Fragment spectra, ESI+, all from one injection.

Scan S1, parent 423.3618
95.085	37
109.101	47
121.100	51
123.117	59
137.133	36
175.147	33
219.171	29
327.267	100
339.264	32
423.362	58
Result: The ion is C30H47O+. Retention 8.1 min.

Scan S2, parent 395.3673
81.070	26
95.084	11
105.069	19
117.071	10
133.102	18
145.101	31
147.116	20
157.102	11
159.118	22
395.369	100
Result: The ion is C29H47+. This scan alone may not settle the call. Retention 8.1 min.
Fragment ions: 395.369 C29H47+ precursor; 157.102 C12H13+; 147.116 C11H15+; 145.101 C11H13+; 117.071 C9H9+; 105.069 C8H9+; 81.070 C6H9+

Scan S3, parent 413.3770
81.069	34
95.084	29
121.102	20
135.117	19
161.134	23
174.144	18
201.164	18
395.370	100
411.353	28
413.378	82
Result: Best ion formula, uncertain: C29H49O+. Retention 8.2 min.

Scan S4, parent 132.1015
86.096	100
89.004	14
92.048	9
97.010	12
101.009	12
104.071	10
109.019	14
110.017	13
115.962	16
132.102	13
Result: [M+H]+ of C6H13NO2; a weak lead is Leucine, CC(C)CC(N)C(=O)O or something close to it. Class: Carboxylic acids and derivatives. Retention 8.2 min.
Candidates for C6H13NO2 [M+H]+, with the chance of each: Leucine, CC(C)CC(N)C(=O)O 0.51; Isoleucine, CCC(C)C(N)C(=O)O 0.06; not listed 0.43
Fragment ions: 132.102 C6H14NO2+ precursor; 104.071 C4H10NO2+ (loss of C2H4); 86.096 C5H12N+ (loss of CH2O2)

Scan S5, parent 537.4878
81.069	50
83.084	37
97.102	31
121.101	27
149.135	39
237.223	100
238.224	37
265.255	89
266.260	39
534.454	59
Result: Best ion formula, uncertain: C34H65O4+. Retention 8.2 min.

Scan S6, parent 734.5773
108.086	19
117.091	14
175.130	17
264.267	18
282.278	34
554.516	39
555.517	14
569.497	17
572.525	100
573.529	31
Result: Likely formula C40H79NO10 ([M+H]+, ion C40H80NO10+). Retention 8.3 min.

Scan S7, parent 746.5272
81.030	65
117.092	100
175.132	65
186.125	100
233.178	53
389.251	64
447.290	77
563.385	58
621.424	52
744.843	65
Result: Not annotated. Retention 8.3 min.

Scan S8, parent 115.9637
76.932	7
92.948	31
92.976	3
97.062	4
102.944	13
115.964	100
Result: Likely inorganic or metal-containing ion. Retention 8.3 min.

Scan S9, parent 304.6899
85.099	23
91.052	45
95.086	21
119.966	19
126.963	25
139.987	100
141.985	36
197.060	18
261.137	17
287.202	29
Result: By mass alone: 95.086 C7H11+. Retention 8.3 min.

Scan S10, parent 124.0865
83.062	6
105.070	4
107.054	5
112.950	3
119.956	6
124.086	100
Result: The ion is C6H10N3+. This scan alone may not settle the call. Retention 8.4 min.

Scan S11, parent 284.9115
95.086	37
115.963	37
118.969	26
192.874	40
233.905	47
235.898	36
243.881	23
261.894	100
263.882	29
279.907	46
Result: Likely inorganic or metal-containing ion. Retention 8.4 min.

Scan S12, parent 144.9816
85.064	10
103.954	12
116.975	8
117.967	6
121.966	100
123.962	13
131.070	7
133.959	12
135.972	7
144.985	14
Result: Likely inorganic or metal-containing ion. Retention 8.4 min.

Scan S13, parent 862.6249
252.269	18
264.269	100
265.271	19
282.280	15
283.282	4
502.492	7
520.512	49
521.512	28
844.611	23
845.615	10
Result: The ion is C46H88NO13+. This scan alone may not settle the call. Retention 8.4 min.

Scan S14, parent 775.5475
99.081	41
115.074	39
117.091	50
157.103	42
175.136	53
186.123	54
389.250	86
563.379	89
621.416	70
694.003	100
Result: By mass alone: 117.091 C6H13O2+, 99.081 C6H11O+. Retention 8.5 min.

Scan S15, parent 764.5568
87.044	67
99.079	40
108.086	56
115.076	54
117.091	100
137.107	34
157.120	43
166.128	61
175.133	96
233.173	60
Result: Best ion formula, uncertain: C44H79NO7P+. This scan alone may not settle the call. Retention 8.5 min.

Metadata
Source: Homo sapiens
MS platform: maXis
Preparation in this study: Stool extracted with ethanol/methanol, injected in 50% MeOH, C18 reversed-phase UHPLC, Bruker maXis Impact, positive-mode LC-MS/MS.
Extract: ethanol extraction
Material: stool
Recent antibiotic use: <6 months
Dataset: CMI - UVA Fecal Metabolomics 10.11.2018
Tags: CMI, GNPS, Fecal, Metabolomics
Accession: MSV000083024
